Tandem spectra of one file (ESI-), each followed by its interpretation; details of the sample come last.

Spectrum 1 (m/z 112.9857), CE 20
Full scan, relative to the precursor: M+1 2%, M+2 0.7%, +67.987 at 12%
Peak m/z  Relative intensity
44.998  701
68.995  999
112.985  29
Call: [M-H]- of C2HF3O2, probably Trifluoroacetic acid, O=C(O)C(F)(F)F. Likely class: Carboxylic acids and derivatives. Estimated probability 0.81. Elutes at 306 s.
Ranked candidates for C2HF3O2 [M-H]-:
Trifluoroacetic acid, O=C(O)C(F)(F)F, p=0.81
other, p=0.19
Assigned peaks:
112.985 precursor
68.995 CF3-

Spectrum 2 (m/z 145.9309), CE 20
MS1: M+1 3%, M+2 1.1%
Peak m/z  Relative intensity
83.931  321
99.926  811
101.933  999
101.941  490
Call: Reads as inorganic or metal-containing ion. Estimated probability 0.80. Elutes at 306 s.

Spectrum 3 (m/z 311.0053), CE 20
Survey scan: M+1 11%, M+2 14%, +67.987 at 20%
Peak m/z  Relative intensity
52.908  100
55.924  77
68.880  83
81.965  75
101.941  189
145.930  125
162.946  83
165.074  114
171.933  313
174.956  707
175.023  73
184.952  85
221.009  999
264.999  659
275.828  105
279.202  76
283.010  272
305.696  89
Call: Mass differences fit CO to 283.010, CH2O2 to 264.999. Elutes at 307 s.

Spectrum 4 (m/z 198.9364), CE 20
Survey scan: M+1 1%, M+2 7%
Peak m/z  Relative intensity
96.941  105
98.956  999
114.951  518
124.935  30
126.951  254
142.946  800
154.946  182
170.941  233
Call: Reads as inorganic or metal-containing ion. Estimated probability 0.80. Elutes at 308 s.

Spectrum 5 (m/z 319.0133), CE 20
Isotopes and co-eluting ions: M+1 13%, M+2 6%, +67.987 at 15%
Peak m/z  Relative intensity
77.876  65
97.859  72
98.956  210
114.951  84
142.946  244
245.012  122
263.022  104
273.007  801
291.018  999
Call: Mass differences fit CO to 291.018, CH2O2 to 273.007, C2H2O3 to 245.012. Tentative formulas, best first: C11H11O9S- (score 0.29, explains 59%). Elutes at 308 s.

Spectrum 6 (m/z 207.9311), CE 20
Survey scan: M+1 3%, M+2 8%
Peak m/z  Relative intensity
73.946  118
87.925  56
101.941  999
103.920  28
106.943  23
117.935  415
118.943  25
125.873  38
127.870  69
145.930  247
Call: Reads as inorganic or metal-containing ion. Estimated probability 0.80. Elutes at 308 s.

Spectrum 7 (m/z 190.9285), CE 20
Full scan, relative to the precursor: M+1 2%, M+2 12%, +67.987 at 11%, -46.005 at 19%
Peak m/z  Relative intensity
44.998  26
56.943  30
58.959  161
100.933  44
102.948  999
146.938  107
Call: Reads as inorganic or metal-containing ion. Estimated probability 0.80. Elutes at 309 s.

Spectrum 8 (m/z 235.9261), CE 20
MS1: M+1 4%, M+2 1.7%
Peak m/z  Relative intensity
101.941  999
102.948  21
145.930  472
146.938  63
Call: Reads as inorganic or metal-containing ion. Estimated probability 0.80. Elutes at 309 s.

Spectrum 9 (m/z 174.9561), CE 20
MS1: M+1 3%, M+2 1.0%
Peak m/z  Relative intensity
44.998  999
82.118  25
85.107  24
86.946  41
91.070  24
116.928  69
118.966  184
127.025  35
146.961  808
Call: Reads as inorganic or metal-containing ion. Estimated probability 0.80. Elutes at 310 s.

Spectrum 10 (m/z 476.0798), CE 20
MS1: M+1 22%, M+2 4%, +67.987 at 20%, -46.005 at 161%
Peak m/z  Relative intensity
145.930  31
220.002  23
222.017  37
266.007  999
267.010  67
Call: Unassigned. Elutes at 310 s.

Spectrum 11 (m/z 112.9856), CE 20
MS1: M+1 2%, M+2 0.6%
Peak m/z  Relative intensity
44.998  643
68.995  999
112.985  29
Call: [M-H]- of C2HF3O2, probably Trifluoroacetic acid, O=C(O)C(F)(F)F. Likely class: Carboxylic acids and derivatives. Estimated probability 0.81. Elutes at 310 s.
Ranked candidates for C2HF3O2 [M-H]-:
Trifluoroacetic acid, O=C(O)C(F)(F)F, p=0.81
other, p=0.19
Assigned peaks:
112.985 precursor
68.995 CF3-

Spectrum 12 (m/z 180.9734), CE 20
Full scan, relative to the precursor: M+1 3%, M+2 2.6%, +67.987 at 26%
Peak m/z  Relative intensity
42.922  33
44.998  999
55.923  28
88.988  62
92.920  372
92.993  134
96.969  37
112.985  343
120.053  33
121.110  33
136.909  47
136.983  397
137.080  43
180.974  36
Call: Reads as inorganic or metal-containing ion. Estimated probability 0.80. Elutes at 310 s.

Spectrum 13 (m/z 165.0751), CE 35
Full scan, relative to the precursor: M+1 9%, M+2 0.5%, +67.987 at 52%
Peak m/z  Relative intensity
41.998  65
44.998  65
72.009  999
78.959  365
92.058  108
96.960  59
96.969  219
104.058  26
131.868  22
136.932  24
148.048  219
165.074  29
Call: Mass differences fit NH3 to 148.048. Elutes at 311 s.

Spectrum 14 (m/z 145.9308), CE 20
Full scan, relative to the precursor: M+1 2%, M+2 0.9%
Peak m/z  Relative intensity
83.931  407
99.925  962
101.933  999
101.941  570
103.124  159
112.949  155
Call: Reads as inorganic or metal-containing ion. Estimated probability 0.80. Elutes at 311 s.

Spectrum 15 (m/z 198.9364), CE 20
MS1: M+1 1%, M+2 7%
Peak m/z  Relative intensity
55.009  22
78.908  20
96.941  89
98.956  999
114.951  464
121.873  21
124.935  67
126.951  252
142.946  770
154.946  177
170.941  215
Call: Reads as inorganic or metal-containing ion. Estimated probability 0.80. Elutes at 312 s.

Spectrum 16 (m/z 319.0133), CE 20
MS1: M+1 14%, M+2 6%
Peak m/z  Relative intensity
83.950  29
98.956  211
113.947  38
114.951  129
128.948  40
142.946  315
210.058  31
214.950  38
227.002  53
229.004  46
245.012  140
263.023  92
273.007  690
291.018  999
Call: Mass differences fit CO to 291.018, CH2O2 to 273.007, C2H2O3 to 245.012. Elutes at 312 s.

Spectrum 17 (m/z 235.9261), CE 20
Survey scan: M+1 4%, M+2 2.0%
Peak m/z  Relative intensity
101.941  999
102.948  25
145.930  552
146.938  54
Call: Reads as inorganic or metal-containing ion. Estimated probability 0.80. Elutes at 314 s.

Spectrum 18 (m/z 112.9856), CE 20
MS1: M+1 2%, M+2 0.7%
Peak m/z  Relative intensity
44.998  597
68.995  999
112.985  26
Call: [M-H]- of C2HF3O2, probably Trifluoroacetic acid, O=C(O)C(F)(F)F. Likely class: Carboxylic acids and derivatives. Estimated probability 0.81. Elutes at 315 s.
Ranked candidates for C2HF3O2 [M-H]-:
Trifluoroacetic acid, O=C(O)C(F)(F)F, p=0.81
other, p=0.19
Assigned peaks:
112.985 precursor
68.995 CF3-

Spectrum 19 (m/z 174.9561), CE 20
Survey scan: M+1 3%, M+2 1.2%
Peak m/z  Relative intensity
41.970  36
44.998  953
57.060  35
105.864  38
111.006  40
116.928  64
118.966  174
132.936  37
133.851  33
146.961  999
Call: Reads as inorganic or metal-containing ion. Estimated probability 0.80. Elutes at 315 s.

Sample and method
Sample origin: Homo sapiens
MS platform: Thermo Orbitrap Fusion Lumos Tribrid
Preparation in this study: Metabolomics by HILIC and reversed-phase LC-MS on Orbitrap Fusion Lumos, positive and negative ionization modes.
Run details: method: reversed-phase negative mode; material: CAR-T cells; health: leukemia, short-term responder to CD19 CAR T therapy; treatment: untreated control
Dataset: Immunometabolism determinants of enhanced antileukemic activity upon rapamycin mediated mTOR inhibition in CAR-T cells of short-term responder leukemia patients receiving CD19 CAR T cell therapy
